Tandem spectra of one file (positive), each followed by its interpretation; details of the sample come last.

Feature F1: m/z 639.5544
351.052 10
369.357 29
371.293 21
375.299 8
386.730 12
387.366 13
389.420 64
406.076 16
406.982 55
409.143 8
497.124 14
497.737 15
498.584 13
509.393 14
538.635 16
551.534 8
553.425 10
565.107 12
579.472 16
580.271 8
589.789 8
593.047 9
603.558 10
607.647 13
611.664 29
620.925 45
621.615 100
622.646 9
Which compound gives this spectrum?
Tentative composition C39H75O6+. A better scan would help confirm this. Some main peaks are unassigned, so the spectrum may be mixed. RT 93.9 min. Collision energy 35.

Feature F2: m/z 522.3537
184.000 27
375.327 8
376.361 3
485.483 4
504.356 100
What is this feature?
Tentative composition C26H53NO7P+. A better scan would help confirm this. Some main peaks are unassigned, so the spectrum may be mixed. RT 94.1 min. Collision energy 35.

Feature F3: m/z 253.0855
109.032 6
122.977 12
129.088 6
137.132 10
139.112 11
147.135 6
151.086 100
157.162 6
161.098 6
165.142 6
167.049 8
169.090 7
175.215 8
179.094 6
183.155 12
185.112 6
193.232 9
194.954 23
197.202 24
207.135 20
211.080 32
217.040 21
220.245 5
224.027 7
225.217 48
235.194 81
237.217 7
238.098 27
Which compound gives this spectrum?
Fragments with one fitting formula: 139.112 C9H15O+. No confident formula. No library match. RT 94.4 min. Collision energy 35.

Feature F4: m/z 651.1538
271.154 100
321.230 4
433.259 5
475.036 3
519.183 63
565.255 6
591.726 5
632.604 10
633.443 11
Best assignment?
Assigned ions: 519.183 C24H32NaO11+, 271.154 C14H23O5+. Tentative composition C27H32NaO17+. Confidence 0.72. RT 94.0 min. Collision energy 35.

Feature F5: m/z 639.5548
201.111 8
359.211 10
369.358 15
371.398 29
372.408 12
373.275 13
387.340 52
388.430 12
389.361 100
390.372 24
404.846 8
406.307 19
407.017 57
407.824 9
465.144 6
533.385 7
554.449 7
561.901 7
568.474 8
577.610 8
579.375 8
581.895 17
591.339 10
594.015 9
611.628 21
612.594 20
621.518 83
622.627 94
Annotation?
Tentative composition C39H75O6+. Some main peaks are unassigned, so the spectrum may be mixed. RT 94.3 min. Collision energy 35.

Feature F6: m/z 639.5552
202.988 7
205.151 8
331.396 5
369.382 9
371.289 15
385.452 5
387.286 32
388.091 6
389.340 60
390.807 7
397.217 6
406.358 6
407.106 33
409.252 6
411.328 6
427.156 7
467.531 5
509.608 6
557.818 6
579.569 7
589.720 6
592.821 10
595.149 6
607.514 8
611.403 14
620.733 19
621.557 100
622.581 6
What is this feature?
Tentative composition C39H75O6+. A better scan would help confirm this. Some main peaks are unassigned, so the spectrum may be mixed. RT 93.9 min. Collision energy 35.

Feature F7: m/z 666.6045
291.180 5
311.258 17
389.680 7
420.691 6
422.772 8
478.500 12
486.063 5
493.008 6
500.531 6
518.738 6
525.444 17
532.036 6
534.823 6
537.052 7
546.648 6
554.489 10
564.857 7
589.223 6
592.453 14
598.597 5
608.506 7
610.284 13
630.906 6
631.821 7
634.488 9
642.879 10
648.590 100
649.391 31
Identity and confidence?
Fragments: 478.500 C32H64NO+, 311.258 C19H35O3+. Tentative composition C41H80NO5+. RT 94.7 min. Collision energy 35.

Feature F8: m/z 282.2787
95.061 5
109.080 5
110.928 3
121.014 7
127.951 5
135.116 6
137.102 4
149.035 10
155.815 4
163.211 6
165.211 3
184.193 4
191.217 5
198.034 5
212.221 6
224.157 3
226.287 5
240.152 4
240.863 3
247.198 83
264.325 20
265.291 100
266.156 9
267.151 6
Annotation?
Tentative composition C18H36NO+. A better scan would help confirm this. Some main peaks are unassigned, so the spectrum may be mixed. RT 94.3 min. Collision energy 35.

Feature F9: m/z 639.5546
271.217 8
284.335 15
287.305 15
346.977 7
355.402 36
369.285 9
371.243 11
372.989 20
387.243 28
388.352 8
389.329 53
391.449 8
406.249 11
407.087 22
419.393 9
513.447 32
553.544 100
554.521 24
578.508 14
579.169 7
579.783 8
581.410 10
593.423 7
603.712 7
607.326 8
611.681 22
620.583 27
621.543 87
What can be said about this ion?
Losses from the precursor: H2O to 621.543. Assigned ions: 621.543 C39H73O5+, 371.243 C20H35O6+. Tentative composition C39H75O6+. RT 95.0 min. Collision energy 35.

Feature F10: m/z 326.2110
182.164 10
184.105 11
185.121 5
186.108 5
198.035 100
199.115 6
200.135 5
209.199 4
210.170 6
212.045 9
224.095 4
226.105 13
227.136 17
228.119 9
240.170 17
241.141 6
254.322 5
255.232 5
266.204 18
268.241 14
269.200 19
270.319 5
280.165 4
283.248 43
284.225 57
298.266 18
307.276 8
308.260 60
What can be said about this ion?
Tentative composition C21H28NO2+. A better scan would help confirm this. Some main peaks are unassigned, so the spectrum may be mixed. RT 94.7 min. Collision energy 35.

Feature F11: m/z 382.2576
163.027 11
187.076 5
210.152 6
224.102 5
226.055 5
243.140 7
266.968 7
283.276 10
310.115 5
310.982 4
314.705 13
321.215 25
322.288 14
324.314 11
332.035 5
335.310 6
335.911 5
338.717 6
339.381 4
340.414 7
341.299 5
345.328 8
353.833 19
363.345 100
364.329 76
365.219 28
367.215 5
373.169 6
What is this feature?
Tentative composition C21H36NO5+. A better scan would help confirm this. Some main peaks are unassigned, so the spectrum may be mixed. RT 93.7 min. Collision energy 35.

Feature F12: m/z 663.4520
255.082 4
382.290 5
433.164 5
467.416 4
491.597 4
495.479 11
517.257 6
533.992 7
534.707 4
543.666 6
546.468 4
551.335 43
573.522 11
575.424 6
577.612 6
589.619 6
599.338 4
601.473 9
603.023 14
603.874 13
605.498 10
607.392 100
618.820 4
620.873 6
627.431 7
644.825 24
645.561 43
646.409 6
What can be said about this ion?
[M+H]+ of C42H63O4P; a weak lead is Tris(2,4-di-tert-butylphenyl)phosphate, CC(C)(C)c1ccc(OP(=O)(Oc2ccc(C(C)(C)C)cc2C(C)(C)C)Oc2ccc(C(C)(C)C)cc2C(C)(C)C)c(C(C)(C)C)c1 or something close to it. Some main peaks are unassigned, so the spectrum may be mixed. RT 94.7 min. Collision energy 35.

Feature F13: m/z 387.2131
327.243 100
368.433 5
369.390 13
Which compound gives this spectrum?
Tentative composition C21H32NaO5+. A better scan would help confirm this. Some main peaks are unassigned, so the spectrum may be mixed. RT 93.7 min. Collision energy 35.

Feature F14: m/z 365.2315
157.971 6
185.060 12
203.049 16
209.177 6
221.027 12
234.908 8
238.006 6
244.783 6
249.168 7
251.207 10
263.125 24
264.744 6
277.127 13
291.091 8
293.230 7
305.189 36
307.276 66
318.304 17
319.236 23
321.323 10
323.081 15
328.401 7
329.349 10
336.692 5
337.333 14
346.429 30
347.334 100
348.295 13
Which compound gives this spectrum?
Tentative composition C21H33O5+. This ion alone may not settle the call. Some main peaks are unassigned, so the spectrum may be mixed. RT 93.8 min. Collision energy 35.

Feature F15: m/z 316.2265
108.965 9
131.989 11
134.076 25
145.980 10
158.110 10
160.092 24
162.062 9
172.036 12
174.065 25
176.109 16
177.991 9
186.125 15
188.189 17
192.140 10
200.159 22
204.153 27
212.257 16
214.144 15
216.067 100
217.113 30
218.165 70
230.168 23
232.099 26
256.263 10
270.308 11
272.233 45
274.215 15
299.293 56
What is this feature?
Tentative composition C20H30NO2+. Some main peaks are unassigned, so the spectrum may be mixed. The spectrum may be mixed. RT 93.6 min. Collision energy 35.

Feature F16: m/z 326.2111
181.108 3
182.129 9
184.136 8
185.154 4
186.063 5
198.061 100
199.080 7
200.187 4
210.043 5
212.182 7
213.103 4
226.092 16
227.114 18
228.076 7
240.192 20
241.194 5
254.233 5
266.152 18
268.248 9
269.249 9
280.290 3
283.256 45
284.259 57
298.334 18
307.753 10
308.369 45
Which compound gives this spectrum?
Tentative composition C21H28NO2+. A better scan would help confirm this. Some main peaks are unassigned, so the spectrum may be mixed. RT 94.7 min. Collision energy 35.

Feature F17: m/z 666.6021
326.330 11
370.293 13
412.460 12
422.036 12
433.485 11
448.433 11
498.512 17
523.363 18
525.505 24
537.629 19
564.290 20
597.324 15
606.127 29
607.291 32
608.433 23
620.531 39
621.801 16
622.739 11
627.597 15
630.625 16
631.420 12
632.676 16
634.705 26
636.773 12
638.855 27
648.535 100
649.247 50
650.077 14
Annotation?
Tentative composition C41H80NO5+. A better scan would help confirm this. Some main peaks are unassigned, so the spectrum may be mixed. RT 94.7 min. Collision energy 35.

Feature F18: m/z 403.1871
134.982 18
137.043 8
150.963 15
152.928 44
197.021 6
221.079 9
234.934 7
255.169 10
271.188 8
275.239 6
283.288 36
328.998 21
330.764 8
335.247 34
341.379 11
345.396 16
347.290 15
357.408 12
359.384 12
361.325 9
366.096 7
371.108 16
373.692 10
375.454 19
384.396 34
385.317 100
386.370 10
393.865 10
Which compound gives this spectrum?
Tentative composition C21H32KO5+. This ion alone may not settle the call. Some main peaks are unassigned, so the spectrum may be mixed. RT 93.7 min. Collision energy 35.

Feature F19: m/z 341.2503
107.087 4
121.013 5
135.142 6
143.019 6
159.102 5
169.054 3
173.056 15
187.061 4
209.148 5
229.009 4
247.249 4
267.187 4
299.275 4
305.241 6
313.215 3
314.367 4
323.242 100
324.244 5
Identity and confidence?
No confident formula. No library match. RT 94.8 min. Collision energy 35.

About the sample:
Listed for the study as a whole: Petroselinum crispum, blank sample
Mass spectrometer: LTQ-FT (Thermo Fisher Scientific)
Run details: organism: Petroselinum crispum; cultivar: Paramount; tissue: root
Dataset: LC-MS analysis of parsley
